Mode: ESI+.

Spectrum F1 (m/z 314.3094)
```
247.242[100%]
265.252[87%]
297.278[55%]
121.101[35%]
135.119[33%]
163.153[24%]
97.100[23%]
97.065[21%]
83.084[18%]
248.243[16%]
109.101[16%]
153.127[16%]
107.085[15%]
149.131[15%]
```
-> Small ions: 97.100 C7H13+, 83.084 C6H11+. Formula: undetermined. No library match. Elutes at 816 s.

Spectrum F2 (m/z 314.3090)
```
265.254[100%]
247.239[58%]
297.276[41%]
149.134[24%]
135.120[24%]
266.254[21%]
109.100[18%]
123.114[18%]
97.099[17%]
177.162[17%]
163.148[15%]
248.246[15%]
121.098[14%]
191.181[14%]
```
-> A weak lead: FA 18:1 methyl ester, C19H36O2, [M+NH4]+. Elutes at 815 s.
Assigned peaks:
- 297.276 = C19H37O2+ loss of NH3
- 265.254 = C18H33O+ loss of CH7NO
- 247.239 = C18H31+ loss of CH9NO2
- 163.148 = C12H19+ loss of C7H21NO2
- 109.100 = C8H13+
- 97.099 = C7H13+

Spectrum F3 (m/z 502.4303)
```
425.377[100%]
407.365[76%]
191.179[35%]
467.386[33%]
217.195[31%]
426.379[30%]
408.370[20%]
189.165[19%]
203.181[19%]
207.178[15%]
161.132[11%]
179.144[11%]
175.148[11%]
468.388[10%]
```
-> Ion C32H56NO3+, likely [M+NH4]+ of C32H52O3; structure open. A better scan would help confirm this. Elutes at 816 s.
Assigned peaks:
- 467.386 = C32H51O2+ loss of H2O + NH3
- 425.377 = C30H49O+ loss of C2H7NO2
- 407.365 = C30H47+ loss of C2H9NO3
- 217.195 = C16H25+
- 203.181 = C15H23+
- 191.179 = C14H23+
- 189.165 = C14H21+
- 179.144 = C12H19O+
- 175.148 = C13H19+
- 161.132 = C12H17+

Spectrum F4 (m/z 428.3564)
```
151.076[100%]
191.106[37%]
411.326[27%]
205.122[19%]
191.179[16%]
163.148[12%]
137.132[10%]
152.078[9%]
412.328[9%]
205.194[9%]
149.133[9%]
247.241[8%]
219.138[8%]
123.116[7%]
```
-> Likely gamma-Tocotrienol, CC(C)=CCCC(C)=CCCC(C)=CCCC1(C)CCc2cc(O)c(C)c(C)c2O1 or a close isomer (C28H42O2, [M+NH4]+). Elutes at 807 s.
Assigned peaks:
- 411.326 = C28H43O2+ loss of NH3
- 247.241 = C18H31+ loss of C10H15NO2
- 219.138 = C14H19O2+
- 205.194 = C15H25+
- 205.122 = C13H17O2+
- 191.179 = C14H23+
- 191.106 = C12H15O2+
- 163.148 = C12H19+
- 151.076 = C9H11O2+
- 149.133 = C11H17+
- 137.132 = C10H17+
- 123.116 = C9H15+
Possible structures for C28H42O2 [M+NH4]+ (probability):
- gamma-Tocotrienol, CC(C)=CCCC(C)=CCCC(C)=CCCC1(C)CCc2cc(O)c(C)c(C)c2O1 18%
- beta-Tocotrienol, CC(C)=CCCC(C)=CCCC(C)=CCCC1(C)CCc2c(C)c(O)cc(C)c2O1 18%
- CC(C)=CCCC(C)=CCCC(C)=CCCC1(C)CCc2c(cc(C)c(O)c2C)O1 4%
- COc1ccc2c(c1C)CCC(C)(CCC=C(C)CCC=C(C)CCC=C(C)C)O2 3%
- other 57%

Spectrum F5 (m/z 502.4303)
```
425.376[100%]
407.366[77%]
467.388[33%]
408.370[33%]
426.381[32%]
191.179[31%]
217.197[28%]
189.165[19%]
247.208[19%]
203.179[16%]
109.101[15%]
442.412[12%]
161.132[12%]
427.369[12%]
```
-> Ion C32H56NO3+, likely [M+NH4]+ of C32H52O3; structure open. A better scan would help confirm this. Elutes at 811 s.
Assigned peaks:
- 467.388 = C32H51O2+ loss of H2O + NH3
- 425.376 = C30H49O+ loss of C2H7NO2
- 407.366 = C30H47+ loss of C2H9NO3
- 247.208 = C17H27O+
- 217.197 = C16H25+
- 203.179 = C15H23+
- 191.179 = C14H23+
- 189.165 = C14H21+
- 161.132 = C12H17+
- 109.101 = C8H13+

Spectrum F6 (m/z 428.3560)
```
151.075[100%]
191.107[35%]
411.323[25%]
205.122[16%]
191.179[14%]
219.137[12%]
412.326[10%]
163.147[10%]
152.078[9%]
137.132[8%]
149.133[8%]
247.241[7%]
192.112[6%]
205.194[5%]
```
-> Likely gamma-Tocotrienol, CC(C)=CCCC(C)=CCCC(C)=CCCC1(C)CCc2cc(O)c(C)c(C)c2O1 or a close isomer (C28H42O2, [M+NH4]+). Class: Prenol lipids. Elutes at 807 s.
Assigned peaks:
- 411.323 = C28H43O2+ loss of NH3
- 247.241 = C18H31+ loss of C10H15NO2
- 219.137 = C14H19O2+
- 205.194 = C15H25+
- 205.122 = C13H17O2+
- 191.179 = C14H23+
- 191.107 = C12H15O2+
- 163.147 = C12H19+
- 151.075 = C9H11O2+
- 149.133 = C11H17+
- 137.132 = C10H17+
Possible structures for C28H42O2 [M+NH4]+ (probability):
- gamma-Tocotrienol, CC(C)=CCCC(C)=CCCC(C)=CCCC1(C)CCc2cc(O)c(C)c(C)c2O1 18%
- beta-Tocotrienol, CC(C)=CCCC(C)=CCCC(C)=CCCC1(C)CCc2c(C)c(O)cc(C)c2O1 18%
- CC(C)=CCCC(C)=CCCC(C)=CCCC1(C)CCc2c(cc(C)c(O)c2C)O1 4%
- COc1ccc2c(c1C)CCC(C)(CCC=C(C)CCC=C(C)CCC=C(C)C)O2 3%
- other 57%

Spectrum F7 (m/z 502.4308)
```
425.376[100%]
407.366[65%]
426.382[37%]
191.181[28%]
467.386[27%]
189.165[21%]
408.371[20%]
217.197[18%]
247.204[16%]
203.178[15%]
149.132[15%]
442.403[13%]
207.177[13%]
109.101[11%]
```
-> Ion C32H56NO3+, likely [M+NH4]+ of C32H52O3; structure open. A better scan would help confirm this. Elutes at 810 s.
Assigned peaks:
- 467.386 = C32H51O2+ loss of H2O + NH3
- 442.403 = C30H52NO+ loss of C2H4O2
- 425.376 = C30H49O+ loss of C2H7NO2
- 407.366 = C30H47+ loss of C2H9NO3
- 247.204 = C17H27O+
- 217.197 = C16H25+
- 203.178 = C15H23+
- 191.181 = C14H23+
- 189.165 = C14H21+
- 149.132 = C11H17+
- 109.101 = C8H13+

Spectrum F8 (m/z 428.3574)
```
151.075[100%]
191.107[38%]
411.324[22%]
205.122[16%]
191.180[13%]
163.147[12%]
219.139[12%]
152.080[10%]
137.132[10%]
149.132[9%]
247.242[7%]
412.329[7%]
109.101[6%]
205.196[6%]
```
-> Likely gamma-Tocotrienol, CC(C)=CCCC(C)=CCCC(C)=CCCC1(C)CCc2cc(O)c(C)c(C)c2O1 or a close isomer (C28H42O2, [M+NH4]+). Class: Prenol lipids. Elutes at 806 s.
Assigned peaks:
- 411.324 = C28H43O2+ loss of NH3
- 247.242 = C18H31+ loss of C10H15NO2
- 219.139 = C14H19O2+
- 205.196 = C15H25+
- 205.122 = C13H17O2+
- 191.180 = C14H23+
- 191.107 = C12H15O2+
- 163.147 = C12H19+
- 151.075 = C9H11O2+
- 149.132 = C11H17+
- 137.132 = C10H17+
- 109.101 = C8H13+
Possible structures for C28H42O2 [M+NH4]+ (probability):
- gamma-Tocotrienol, CC(C)=CCCC(C)=CCCC(C)=CCCC1(C)CCc2cc(O)c(C)c(C)c2O1 18%
- beta-Tocotrienol, CC(C)=CCCC(C)=CCCC(C)=CCCC1(C)CCc2c(C)c(O)cc(C)c2O1 18%
- CC(C)=CCCC(C)=CCCC(C)=CCCC1(C)CCc2c(cc(C)c(O)c2C)O1 4%
- COc1ccc2c(c1C)CCC(C)(CCC=C(C)CCC=C(C)CCC=C(C)C)O2 3%
- other 57%

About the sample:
Organism: Euphorbia abdelkuri
MS platform: Maxis II q-TOF
Preparation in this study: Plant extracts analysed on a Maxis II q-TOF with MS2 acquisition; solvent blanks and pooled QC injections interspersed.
Dataset: Various plant parts
